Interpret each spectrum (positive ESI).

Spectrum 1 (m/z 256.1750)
Strong: m/z 89.0602 [C4H9O2+]	133.0859 [C6H13O3+]	239.1486 [C10H23O6+ (loss of NH3)]
Medium: m/z 240.1519
Weak: m/z 90.0635	95.0494	109.0651	111.0807	134.0892	140.0679	151.0963 [C6H15O4+]	154.1224 [C9H16NO+]	177.1120 [C8H17O4+ (loss of C2H9NO2)]	195.1228 [C8H19O5+ (loss of C2H7NO)]
[M+NH4]+ of C10H22O6, probably pentaethylene glycol, OCCOCCOCCOCCOCCO. RT = 66 s.
Chance of each structure for C10H22O6 [M+NH4]+: pentaethylene glycol, OCCOCCOCCOCCOCCO 0.90 | not listed 0.10

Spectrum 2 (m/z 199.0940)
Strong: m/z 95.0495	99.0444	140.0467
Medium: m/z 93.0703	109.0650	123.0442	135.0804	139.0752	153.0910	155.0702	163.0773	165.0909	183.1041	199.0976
The ion is C8H16NaO4+. This ion alone may not settle the call. RT = 66 s

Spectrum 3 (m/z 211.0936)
Strong: m/z 85.0653 [C5H9O+]	211.0939 [C9H16NaO4+ (precursor)]
Medium: m/z 93.0704 [C7H9+]	107.0858 [C8H11+]	109.0650 [C7H9O+]	111.0807 [C7H11O+]	133.1012	135.0803 [C9H11O+ (loss of H5NaO3)]	149.0596	152.1068	153.0909 [C9H13O2+ (loss of H3NaO2)]	167.0703
Weak: m/z 99.0445 [C5H7O2+]	193.1221
Best ion formula, uncertain: C9H16NaO4+. This spectrum alone may not be enough to confirm it. RT = 66 s

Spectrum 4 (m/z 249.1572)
Strong: m/z 136.0732 [C6H11NNaO+]
Medium: m/z 121.9662
Weak: m/z 83.0498	101.0612	123.9659	132.1022	137.0765	140.9624	162.9812	183.0159	204.9920	206.0151	208.9870	232.9906
Best ion formula, uncertain: C12H22N2NaO2+. This ion alone may not settle the call. RT = 68 s

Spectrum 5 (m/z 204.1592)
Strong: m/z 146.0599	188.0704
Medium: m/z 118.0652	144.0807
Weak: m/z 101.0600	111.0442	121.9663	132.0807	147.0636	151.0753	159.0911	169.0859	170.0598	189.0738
Best ion formula, uncertain: C10H22NO3+. This spectrum alone may not be enough to confirm it. Some main peaks are unassigned, so the spectrum may be mixed. RT = 72 s

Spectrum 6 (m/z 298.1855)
Strong: m/z 87.0445 [C4H7O2+]
Medium: m/z 89.0602 [C4H9O2+]	131.0719	133.0860 [C6H13O3+]	175.0964	253.1288 [C10H21O7+ (loss of C2H7N)]	283.1743
Weak: m/z 88.0488	103.0395 [C4H7O3+]	177.1147	207.1228 [C9H19O5+ (loss of C3H9NO2)]	219.1225 [C10H19O5+ (loss of C2H9NO2)]	235.1202	281.1413
Likely formula C12H24O7 ([M+NH4]+, ion C12H28NO7+). RT = 72 s

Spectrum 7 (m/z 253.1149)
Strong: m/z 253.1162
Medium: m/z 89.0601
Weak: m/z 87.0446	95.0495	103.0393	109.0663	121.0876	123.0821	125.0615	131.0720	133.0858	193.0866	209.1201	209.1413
Low-mass fragments fit 133.0858 C6H13O3+, 103.0393 C4H7O3+, 95.0495 C6H7O+, 89.0601 C4H9O2+, 87.0446 C4H7O2+. No confident formula. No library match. RT = 72 s

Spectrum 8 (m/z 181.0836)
Strong: m/z 99.0444 [C5H7O2+ (loss of C3H7NaO)]	181.0841 [C8H14NaO3+ (precursor)]
Medium: m/z 93.0703 [C7H9+ (loss of CH5NaO3)]	95.0495 [C6H7O+ (loss of C2H7NaO2)]	95.0859 [C7H11+ (loss of CH3NaO3)]	97.0651 [C6H9O+ (loss of C2H5NaO2)]	113.9638	123.0805 [C8H11O+ (loss of H3NaO2)]	125.0598 [C7H9O2+ (loss of CH5NaO)]	127.0754 [C7H11O2+ (loss of CH3NaO)]	131.9742	137.0959	155.1064	165.0908
Best ion formula, uncertain: C8H14NaO3+. This spectrum alone may not be enough to confirm it. RT = 72 s

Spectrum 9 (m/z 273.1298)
Strong: m/z 215.0888 [C8H16NaO5+ (loss of C3H6O)]	273.1304 [C11H22NaO6+ (precursor)]
Medium: m/z 216.0920
Weak: m/z 85.0654 [C5H9O+]	87.0445 [C4H7O2+]	109.0649	111.0443	114.0916	121.9663	152.1070	153.0909 [C9H13O2+]	213.1242	221.0784	239.0919
Best ion formula, uncertain: C11H22NaO6+. RT = 73 s

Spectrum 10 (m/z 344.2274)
Strong: m/z 87.0445 [C4H7O2+]	175.0964 [C8H15O4+]
Medium: m/z 263.1486 [C12H23O6+ (loss of C2H11NO2)]
Weak: m/z 88.0479	89.0602 [C4H9O2+]	102.0917	131.0702 [C6H11O3+]	136.0757	157.0856 [C8H13O3+]	176.0996	264.1519	302.1573	326.2163	344.2313 [C14H34NO8+ (precursor)]
[M+NH4]+ of C14H30O8; probably heptaethylene glycol, OCCOCCOCCOCCOCCOCCOCCO or a near isomer. A better scan would help confirm this. RT = 74 s.
Chance of each structure for C14H30O8 [M+NH4]+: heptaethylene glycol, OCCOCCOCCOCCOCCOCCOCCO 0.24 | not listed 0.76

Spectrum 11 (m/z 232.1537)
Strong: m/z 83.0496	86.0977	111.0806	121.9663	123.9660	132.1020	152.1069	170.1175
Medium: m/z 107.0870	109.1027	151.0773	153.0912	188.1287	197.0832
The ion is C11H22NO4+. RT = 74 s

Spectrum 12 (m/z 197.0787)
Strong: m/z 91.0547 [C7H7+]	95.0496 [C6H7O+]	109.0649 [C7H9O+ (loss of CH5NaO3)]	135.0803	137.0597 [C8H9O2+ (loss of H5NaO2)]	153.0909	179.0710	197.0786 [C8H14NaO4+ (precursor)]
Medium: m/z 93.0703 [C7H9+]	99.0445 [C5H7O2+ (loss of C3H7NaO2)]	139.0752 [C8H11O2+ (loss of H3NaO2)]	140.0466	151.0753	181.0881
Best ion formula, uncertain: C8H14NaO4+. A better scan would help confirm this. RT = 75 s

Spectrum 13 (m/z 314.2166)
Strong: m/z 87.0445 [C4H7O2+]
Medium: m/z 131.0702 [C6H11O3+]	175.0963	219.1223 [C10H19O5+ (loss of C3H13NO2)]
Weak: m/z 88.0487	89.0601 [C4H9O2+]	105.0337	121.9662	133.0862	149.0597 [C9H9O2+]	157.0860	220.1295	237.1327 [C10H21O6+ (loss of C3H11NO)]	263.1486
Best ion formula, uncertain: C13H32NO7+. This ion alone may not settle the call. RT = 76 s

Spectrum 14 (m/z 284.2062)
Strong: m/z 87.0445 [C4H7O2+]	89.0601 [C4H9O2+]	133.0859 [C6H13O3+]	239.1486 [C10H23O6+ (loss of C2H7N)]
Medium: m/z 219.1223	240.1519
Weak: m/z 90.0635	131.0702 [C6H11O3+]	134.0892	151.0964 [C6H15O4+]	177.1121	195.1225 [C8H19O5+ (loss of C4H11NO)]	217.0160	237.1326
[M+NH4]+ of C12H26O6; best candidate, uncertain: 3,6,9,12,15-Pentaoxaheptadecan-1-ol, CCOCCOCCOCCOCCOCCO. Class: Organooxygen compounds. RT = 76 s.
Chance of each structure for C12H26O6 [M+NH4]+: 3,6,9,12,15-Pentaoxaheptadecan-1-ol, CCOCCOCCOCCOCCOCCO 0.53 | not listed 0.47

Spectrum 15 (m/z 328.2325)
Strong: m/z 89.0601 [C4H9O2+]	133.0858 [C6H13O3+]	283.1745 [C12H27O7+ (loss of C2H7N)]
Medium: m/z 86.0978	87.0446 [C4H7O2+]	101.0600 [C5H9O2+]	106.0502	145.0876	177.1124 [C8H17O4+]	197.1309	284.1827	313.1852
Weak: m/z 103.0404	116.0720
Likely formula C14H30O7 ([M+NH4]+, ion C14H34NO7+). A better scan would help confirm this. RT = 77 s.
Chance of each structure for C14H30O7 [M+NH4]+: CCOCCOCCOCCOCCOCCOCCO 0.31 | CCC(O)COCCOCCOCCOCCOCCO 0.03 | not listed 0.66

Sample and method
Source given for the study: environmental samples
Acquired on: Q Exactive
Setting: roommates apartment
Material: surface swab
Extract: 50% ethanol swab
Dataset: MS Human Habitat Group 4
Keywords: Room, floor, furniture, environment
